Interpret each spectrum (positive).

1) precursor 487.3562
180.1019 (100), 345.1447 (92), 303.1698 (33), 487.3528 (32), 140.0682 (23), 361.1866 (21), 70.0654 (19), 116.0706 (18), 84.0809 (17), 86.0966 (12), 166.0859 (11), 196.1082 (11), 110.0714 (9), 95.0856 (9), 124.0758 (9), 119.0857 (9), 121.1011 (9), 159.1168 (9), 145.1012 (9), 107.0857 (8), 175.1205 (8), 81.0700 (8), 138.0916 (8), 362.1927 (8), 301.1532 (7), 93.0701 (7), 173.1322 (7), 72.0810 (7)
Fragments with one fitting formula: 173.1322 C13H17+, 159.1168 C12H15+, 145.1012 C11H13+, 138.0916 C8H12NO+, 124.0758 C7H10NO+, 119.0857 C9H11+, 116.0706 C5H10NO2+, 107.0857 C8H11+, 95.0856 C7H11+, 93.0701 C7H9+, 86.0966 C5H12N+, 84.0809 C5H10N+, 81.0700 C6H9+, 72.0810 C4H10N+, 70.0654 C4H8N+. Formula: undetermined. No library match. Eluted at 180 s.

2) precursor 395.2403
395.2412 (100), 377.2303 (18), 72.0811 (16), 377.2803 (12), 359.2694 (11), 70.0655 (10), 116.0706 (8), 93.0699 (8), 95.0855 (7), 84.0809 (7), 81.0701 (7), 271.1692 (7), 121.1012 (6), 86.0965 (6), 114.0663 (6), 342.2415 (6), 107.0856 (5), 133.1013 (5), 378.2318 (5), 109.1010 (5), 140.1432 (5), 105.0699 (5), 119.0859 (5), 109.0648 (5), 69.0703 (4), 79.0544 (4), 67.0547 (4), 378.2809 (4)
Neutral losses: H2O to 377.2303. Fragments with one fitting formula: 140.1432 C9H18N+, 119.0859 C9H11+, 116.0706 C5H10NO2+, 109.1010 C8H13+, 109.0648 C7H9O+, 107.0856 C8H11+, 105.0699 C8H9+, 95.0855 C7H11+, 93.0699 C7H9+, 86.0965 C5H12N+, 84.0809 C5H10N+, 81.0701 C6H9+, 79.0544 C6H7+, 72.0811 C4H10N+, 70.0655 C4H8N+, 69.0703 C5H9+, 67.0547 C5H7+. Formula: undetermined. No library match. Eluted at 179 s.

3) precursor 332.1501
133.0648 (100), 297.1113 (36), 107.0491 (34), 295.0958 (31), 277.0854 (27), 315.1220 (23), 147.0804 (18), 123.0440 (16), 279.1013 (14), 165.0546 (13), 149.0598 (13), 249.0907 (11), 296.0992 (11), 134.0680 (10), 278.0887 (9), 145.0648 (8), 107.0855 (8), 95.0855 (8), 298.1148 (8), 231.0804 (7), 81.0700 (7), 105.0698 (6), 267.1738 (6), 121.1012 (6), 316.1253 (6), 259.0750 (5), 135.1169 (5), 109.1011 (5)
C18H22NO5+; most likely C18H18O5 as [M+NH4]+. No structure assigned. Likely class: Furanoid lignans. Eluted at 183 s.
Annotated peaks: m/z 81.0700 C6H9+ | m/z 95.0855 C7H11+ | m/z 105.0698 C8H9+ | m/z 107.0491 C7H7O+ | m/z 107.0855 C8H11+ | m/z 109.1011 C8H13+ | m/z 123.0440 C7H7O2+ | m/z 133.0648 C9H9O+ | m/z 135.1169 C10H15+ | m/z 145.0648 C10H9O+ | m/z 147.0804 C10H11O+ | m/z 149.0598 C9H9O2+ | m/z 165.0546 C9H9O3+ | m/z 231.0804 C17H11O+ | m/z 249.0907 C17H13O2+ (loss of CH9NO3) | m/z 279.1013 C18H15O3+ (loss of 2 H2O + NH3) | m/z 297.1113 C18H17O4+ (loss of H2O + NH3) | m/z 315.1220 C18H19O5+ (loss of NH3)
Candidates for C18H18O5 [M+NH4]+, with the chance of each: 4-Hydroxyenterolactone, O=C1OCC(Cc2cccc(O)c2)C1Cc1ccc(O)c(O)c1, p=0.09 | 5-Hydroxyenterolactone, O=C1OCC(Cc2cccc(O)c2)C1Cc1cc(O)cc(O)c1, p=0.09 | not listed, p=0.82

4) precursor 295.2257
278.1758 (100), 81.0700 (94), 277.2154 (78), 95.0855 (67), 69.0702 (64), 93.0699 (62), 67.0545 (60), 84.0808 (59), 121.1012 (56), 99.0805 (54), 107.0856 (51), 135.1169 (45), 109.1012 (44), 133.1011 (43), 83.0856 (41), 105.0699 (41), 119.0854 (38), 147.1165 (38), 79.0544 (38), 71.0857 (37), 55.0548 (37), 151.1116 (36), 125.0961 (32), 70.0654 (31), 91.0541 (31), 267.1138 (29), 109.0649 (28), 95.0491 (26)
Neutral losses: H2O to 277.2154. Fragments with one fitting formula: 147.1165 C11H15+, 135.1169 C10H15+, 125.0961 C8H13O+, 119.0854 C9H11+, 109.1012 C8H13+, 109.0649 C7H9O+, 107.0856 C8H11+, 105.0699 C8H9+, 99.0805 C6H11O+, 95.0855 C7H11+, 93.0699 C7H9+, 91.0541 C7H7+, 84.0808 C5H10N+, 83.0856 C6H11+, 81.0700 C6H9+, 79.0544 C6H7+, 71.0857 C5H11+, 70.0654 C4H8N+, 69.0702 C5H9+, 67.0545 C5H7+, 55.0548 C4H7+. Formula: undetermined. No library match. Eluted at 178 s.

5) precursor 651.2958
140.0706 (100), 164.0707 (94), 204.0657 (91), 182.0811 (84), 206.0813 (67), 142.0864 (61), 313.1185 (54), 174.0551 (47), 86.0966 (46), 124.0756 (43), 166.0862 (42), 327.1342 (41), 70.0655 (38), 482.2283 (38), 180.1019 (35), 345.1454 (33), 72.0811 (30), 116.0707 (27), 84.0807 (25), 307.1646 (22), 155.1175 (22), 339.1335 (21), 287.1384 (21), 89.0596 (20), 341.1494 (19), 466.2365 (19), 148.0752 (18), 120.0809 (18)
Fragments with one fitting formula: 142.0864 C7H12NO2+, 120.0809 C8H10N+, 116.0707 C5H10NO2+, 89.0596 C4H9O2+, 86.0966 C5H12N+, 84.0807 C5H10N+, 72.0811 C4H10N+, 70.0655 C4H8N+. Candidate ion formulas, none certain: C28H47N2O15+ (score 0.24, explains 100%). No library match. Eluted at 180 s.

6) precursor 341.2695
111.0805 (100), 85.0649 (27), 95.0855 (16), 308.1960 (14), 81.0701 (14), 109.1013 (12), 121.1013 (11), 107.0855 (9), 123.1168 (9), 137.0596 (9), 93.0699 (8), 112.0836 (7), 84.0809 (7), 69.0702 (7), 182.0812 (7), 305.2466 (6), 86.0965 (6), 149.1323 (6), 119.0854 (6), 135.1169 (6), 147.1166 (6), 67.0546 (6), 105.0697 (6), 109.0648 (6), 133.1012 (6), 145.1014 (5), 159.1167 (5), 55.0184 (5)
C20H37O4+; most likely C20H36O4 as [M+H]+. No structure assigned. Eluted at 181 s.
Annotated peaks: m/z 55.0184 C3H3O+ | m/z 67.0546 C5H7+ | m/z 69.0702 C5H9+ | m/z 81.0701 C6H9+ | m/z 85.0649 C5H9O+ | m/z 93.0699 C7H9+ | m/z 95.0855 C7H11+ | m/z 105.0697 C8H9+ | m/z 107.0855 C8H11+ | m/z 109.0648 C7H9O+ | m/z 109.1013 C8H13+ | m/z 111.0805 C7H11O+ | m/z 119.0854 C9H11+ | m/z 123.1168 C9H15+ | m/z 135.1169 C10H15+ | m/z 137.0596 C8H9O2+ | m/z 145.1014 C11H13+ | m/z 147.1166 C11H15+ | m/z 149.1323 C11H17+ | m/z 159.1167 C12H15+ | m/z 305.2466 C20H33O2+ (loss of 2 H2O)

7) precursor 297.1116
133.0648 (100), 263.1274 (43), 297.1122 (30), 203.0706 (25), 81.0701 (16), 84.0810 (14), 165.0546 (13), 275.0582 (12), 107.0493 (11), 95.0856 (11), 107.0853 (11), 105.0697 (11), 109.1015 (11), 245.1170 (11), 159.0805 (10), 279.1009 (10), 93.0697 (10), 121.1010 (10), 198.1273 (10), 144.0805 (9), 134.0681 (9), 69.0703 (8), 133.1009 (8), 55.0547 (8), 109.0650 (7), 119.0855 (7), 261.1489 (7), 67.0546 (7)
Neutral losses: H2O to 279.1009. Fragments with one fitting formula: 144.0805 C10H10N+, 119.0855 C9H11+, 109.1015 C8H13+, 109.0650 C7H9O+, 107.0853 C8H11+, 107.0493 C7H7O+, 105.0697 C8H9+, 95.0856 C7H11+, 93.0697 C7H9+, 84.0810 C5H10N+, 81.0701 C6H9+, 69.0703 C5H9+, 67.0546 C5H7+, 55.0547 C4H7+. Formula: undetermined. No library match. Eluted at 184 s.

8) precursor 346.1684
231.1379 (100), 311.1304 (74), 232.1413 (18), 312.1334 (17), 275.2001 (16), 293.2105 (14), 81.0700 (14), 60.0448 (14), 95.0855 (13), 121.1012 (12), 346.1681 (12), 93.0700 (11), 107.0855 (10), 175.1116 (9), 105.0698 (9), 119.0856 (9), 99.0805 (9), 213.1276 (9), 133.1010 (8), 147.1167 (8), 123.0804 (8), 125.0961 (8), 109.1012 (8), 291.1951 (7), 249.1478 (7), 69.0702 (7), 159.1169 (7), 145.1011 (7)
Neutral losses: H2O + NH3 to 311.1304. Fragments with one fitting formula: 159.1169 C12H15+, 147.1167 C11H15+, 145.1011 C11H13+, 119.0856 C9H11+, 109.1012 C8H13+, 107.0855 C8H11+, 105.0698 C8H9+, 99.0805 C6H11O+, 95.0855 C7H11+, 93.0700 C7H9+, 81.0700 C6H9+, 69.0702 C5H9+, 60.0448 C2H6NO+. Candidate ion formulas, none certain: C19H25ClN3O+ (score 0.27, explains 85%); C16H28NO5S+ (score 0.11, explains 80%). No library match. Eluted at 184 s.

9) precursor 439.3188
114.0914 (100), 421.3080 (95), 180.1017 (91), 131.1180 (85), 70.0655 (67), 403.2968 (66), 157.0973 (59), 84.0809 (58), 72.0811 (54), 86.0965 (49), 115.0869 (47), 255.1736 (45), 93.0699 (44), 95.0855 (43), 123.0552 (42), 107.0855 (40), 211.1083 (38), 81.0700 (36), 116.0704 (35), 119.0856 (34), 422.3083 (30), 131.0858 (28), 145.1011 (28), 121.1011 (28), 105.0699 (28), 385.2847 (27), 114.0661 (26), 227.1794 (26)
C24H43N2O5+; most likely C24H42N2O5 as [M+H]+. No structure assigned. Eluted at 177 s.
Annotated peaks: m/z 70.0655 C4H8N+ | m/z 72.0811 C4H10N+ | m/z 81.0700 C6H9+ | m/z 84.0809 C5H10N+ | m/z 86.0965 C5H12N+ | m/z 93.0699 C7H9+ | m/z 95.0855 C7H11+ | m/z 105.0699 C8H9+ | m/z 107.0855 C8H11+ | m/z 114.0914 C6H12NO+ | m/z 115.0869 C5H11N2O+ | m/z 116.0704 C5H10NO2+ | m/z 119.0856 C9H11+ | m/z 123.0552 C6H7N2O+ | m/z 131.0858 C10H11+ | m/z 131.1180 C6H15N2O+ | m/z 145.1011 C11H13+ | m/z 157.0973 C7H13N2O2+ | m/z 180.1017 C10H14NO2+ | m/z 211.1083 C10H15N2O3+ | m/z 227.1794 C17H23+ | m/z 385.2847 C24H37N2O2+ (loss of 3 H2O) | m/z 403.2968 C24H39N2O3+ (loss of 2 H2O) | m/z 421.3080 C24H41N2O4+ (loss of H2O)

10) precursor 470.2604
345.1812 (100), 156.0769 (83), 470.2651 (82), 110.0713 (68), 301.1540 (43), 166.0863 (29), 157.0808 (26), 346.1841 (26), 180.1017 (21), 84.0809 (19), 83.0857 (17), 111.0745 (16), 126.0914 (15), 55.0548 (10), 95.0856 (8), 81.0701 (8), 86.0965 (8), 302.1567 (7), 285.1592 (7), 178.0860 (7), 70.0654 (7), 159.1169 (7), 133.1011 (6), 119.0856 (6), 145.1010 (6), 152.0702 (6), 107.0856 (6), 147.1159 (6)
Fragments with one fitting formula: 159.1169 C12H15+, 145.1010 C11H13+, 126.0914 C7H12NO+, 119.0856 C9H11+, 107.0856 C8H11+, 95.0856 C7H11+, 86.0965 C5H12N+, 84.0809 C5H10N+, 83.0857 C6H11+, 81.0701 C6H9+, 70.0654 C4H8N+, 55.0548 C4H7+. Formula: undetermined. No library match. Eluted at 183 s.

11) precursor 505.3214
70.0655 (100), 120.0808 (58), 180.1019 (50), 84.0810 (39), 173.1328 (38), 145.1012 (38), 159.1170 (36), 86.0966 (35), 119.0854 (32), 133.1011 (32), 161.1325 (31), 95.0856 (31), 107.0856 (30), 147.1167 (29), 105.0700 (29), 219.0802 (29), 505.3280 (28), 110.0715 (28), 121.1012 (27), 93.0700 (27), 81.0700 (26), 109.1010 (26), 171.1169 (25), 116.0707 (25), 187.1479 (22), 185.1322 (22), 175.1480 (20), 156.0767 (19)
Fragments with one fitting formula: 173.1328 C13H17+, 171.1169 C13H15+, 161.1325 C12H17+, 159.1170 C12H15+, 156.0767 C6H10N3O2+, 147.1167 C11H15+, 145.1012 C11H13+, 120.0808 C8H10N+, 119.0854 C9H11+, 116.0707 C5H10NO2+, 109.1010 C8H13+, 107.0856 C8H11+, 105.0700 C8H9+, 95.0856 C7H11+, 93.0700 C7H9+, 86.0966 C5H12N+, 84.0810 C5H10N+, 81.0700 C6H9+, 70.0655 C4H8N+. Formula: undetermined. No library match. Eluted at 183 s.

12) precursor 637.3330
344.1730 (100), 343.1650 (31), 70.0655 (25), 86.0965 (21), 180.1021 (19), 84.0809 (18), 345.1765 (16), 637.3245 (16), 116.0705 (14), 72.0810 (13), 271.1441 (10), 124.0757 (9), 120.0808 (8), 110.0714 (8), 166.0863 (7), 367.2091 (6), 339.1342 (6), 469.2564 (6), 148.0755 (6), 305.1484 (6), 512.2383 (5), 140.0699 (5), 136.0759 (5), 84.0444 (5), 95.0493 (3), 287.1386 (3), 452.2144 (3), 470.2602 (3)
Best ion formula, uncertain: C33H45N6O7+. Another ion of the same compound would help confirm this. Eluted at 179 s.
Annotated peaks: m/z 70.0655 C4H8N+ | m/z 72.0810 C4H10N+ | m/z 84.0444 C4H6NO+ | m/z 84.0809 C5H10N+ | m/z 86.0965 C5H12N+ | m/z 110.0714 C5H8N3+ | m/z 116.0705 C5H10NO2+ | m/z 120.0808 C8H10N+ | m/z 124.0757 C7H10NO+ | m/z 136.0759 C8H10NO+ | m/z 140.0699 C7H10NO2+ | m/z 148.0755 C9H10NO+ | m/z 166.0863 C9H12NO2+ | m/z 180.1021 C10H14NO2+ | m/z 271.1441 C16H19N2O2+ | m/z 367.2091 C16H27N6O4+ | m/z 512.2383 C27H34N3O7+

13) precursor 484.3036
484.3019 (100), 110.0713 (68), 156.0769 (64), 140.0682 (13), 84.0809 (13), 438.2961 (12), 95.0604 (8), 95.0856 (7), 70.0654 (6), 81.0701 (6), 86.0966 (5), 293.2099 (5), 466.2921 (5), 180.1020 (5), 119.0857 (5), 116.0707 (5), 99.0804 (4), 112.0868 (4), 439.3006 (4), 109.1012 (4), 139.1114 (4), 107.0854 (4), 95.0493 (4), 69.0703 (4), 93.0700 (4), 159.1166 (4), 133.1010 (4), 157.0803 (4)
Best ion formula, uncertain: C24H42N3O7+. Likely class: Carboxylic acids and derivatives. A better scan would help confirm this. Eluted at 180 s.
Annotated peaks: m/z 69.0703 C5H9+ | m/z 70.0654 C4H8N+ | m/z 81.0701 C6H9+ | m/z 84.0809 C5H10N+ | m/z 86.0966 C5H12N+ | m/z 93.0700 C7H9+ | m/z 95.0493 C6H7O+ | m/z 95.0604 C5H7N2+ | m/z 95.0856 C7H11+ | m/z 99.0804 C6H11O+ | m/z 107.0854 C8H11+ | m/z 109.1012 C8H13+ | m/z 110.0713 C5H8N3+ | m/z 112.0868 C5H10N3+ | m/z 116.0707 C5H10NO2+ | m/z 119.0857 C9H11+ | m/z 139.1114 C9H15O+ | m/z 156.0769 C6H10N3O2+ | m/z 159.1166 C12H15+ | m/z 180.1020 C10H14NO2+ | m/z 438.2961 C23H40N3O5+ (loss of CH2O2) | m/z 466.2921 C24H40N3O6+ (loss of H2O) | m/z 484.3019 C24H42N3O7+ (precursor)

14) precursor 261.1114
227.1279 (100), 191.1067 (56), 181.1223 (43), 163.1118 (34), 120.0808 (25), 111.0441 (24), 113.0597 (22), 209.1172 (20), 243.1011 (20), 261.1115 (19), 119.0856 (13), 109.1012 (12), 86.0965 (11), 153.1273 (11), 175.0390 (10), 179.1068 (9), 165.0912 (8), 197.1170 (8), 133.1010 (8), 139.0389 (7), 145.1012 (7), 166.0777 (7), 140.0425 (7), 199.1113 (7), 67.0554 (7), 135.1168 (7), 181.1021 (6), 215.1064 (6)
Neutral losses: H2O to 243.1011. Fragments with one fitting formula: 163.1118 C11H15O+, 145.1012 C11H13+, 135.1168 C10H15+, 120.0808 C8H10N+, 119.0856 C9H11+, 113.0597 C6H9O2+, 111.0441 C6H7O2+, 109.1012 C8H13+, 86.0965 C5H12N+. Formula: undetermined. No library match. Eluted at 179 s.

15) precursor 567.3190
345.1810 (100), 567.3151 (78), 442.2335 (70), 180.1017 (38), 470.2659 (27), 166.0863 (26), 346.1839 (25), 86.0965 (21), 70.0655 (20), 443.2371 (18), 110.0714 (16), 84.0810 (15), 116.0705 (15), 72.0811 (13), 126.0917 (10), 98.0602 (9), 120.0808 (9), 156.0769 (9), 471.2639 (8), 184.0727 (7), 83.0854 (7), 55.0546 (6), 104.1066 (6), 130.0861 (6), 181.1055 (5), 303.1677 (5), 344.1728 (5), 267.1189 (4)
Fragments with one fitting formula: 126.0917 C7H12NO+, 120.0808 C8H10N+, 116.0705 C5H10NO2+, 104.1066 C5H14NO+, 98.0602 C5H8NO+, 86.0965 C5H12N+, 84.0810 C5H10N+, 83.0854 C6H11+, 72.0811 C4H10N+, 70.0655 C4H8N+, 55.0546 C4H7+. Formula: undetermined. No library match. Eluted at 179 s.

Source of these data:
Species: Mus musculus
Mass spectrometer: Q Exactive
Preparation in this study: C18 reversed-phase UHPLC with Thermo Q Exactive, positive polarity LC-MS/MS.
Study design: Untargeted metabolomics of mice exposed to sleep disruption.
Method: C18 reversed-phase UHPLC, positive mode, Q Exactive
Strain: C57BL/6N
Treatment: sleep disruption (group not specified)
Dataset: ONR MouseStudy
Keywords: Sleep disruption
